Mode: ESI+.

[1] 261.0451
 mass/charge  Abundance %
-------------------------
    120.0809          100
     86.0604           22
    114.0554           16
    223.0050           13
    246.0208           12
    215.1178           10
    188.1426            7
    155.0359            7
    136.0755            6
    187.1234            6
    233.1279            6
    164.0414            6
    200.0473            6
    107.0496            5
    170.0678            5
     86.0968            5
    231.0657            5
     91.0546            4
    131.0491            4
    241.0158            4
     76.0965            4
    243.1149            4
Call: Fragments with one fitting formula: 107.0496 C7H7O+. No confident formula. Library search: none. Retention time: 5.5 min.

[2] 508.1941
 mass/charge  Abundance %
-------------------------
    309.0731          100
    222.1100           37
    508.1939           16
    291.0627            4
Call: Ranked ion formulas (unconfirmed): C26H31NNaO8+, score 0.51. Top candidate: [M+Na]+ of C26H31NO8. Under C26H31NNaO8+: main product ions: 309.0731 C16H14NaO5+, 222.1100 C10H17NNaO3+. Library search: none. Retention time: 5.5 min.

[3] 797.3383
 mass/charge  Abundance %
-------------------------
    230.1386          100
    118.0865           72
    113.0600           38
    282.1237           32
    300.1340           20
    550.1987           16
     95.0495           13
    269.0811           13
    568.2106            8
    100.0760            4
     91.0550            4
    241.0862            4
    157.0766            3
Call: Fragments with one fitting formula: 118.0865 C5H12NO2+, 113.0600 C6H9O2+, 95.0495 C6H7O+. No confident formula. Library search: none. Retention time: 5.5 min.

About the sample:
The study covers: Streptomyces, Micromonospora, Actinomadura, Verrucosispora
MS platform: Q Exactive
Preparation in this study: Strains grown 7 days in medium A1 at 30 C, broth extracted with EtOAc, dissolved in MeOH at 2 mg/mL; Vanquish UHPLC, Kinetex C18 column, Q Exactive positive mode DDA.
Method: Q Exactive, C18, positive mode
Medium: medium A1
Material: bacterial culture crude extract
Extract: ethyl acetate
Strain: PTE-028
Time: 7 days
Study: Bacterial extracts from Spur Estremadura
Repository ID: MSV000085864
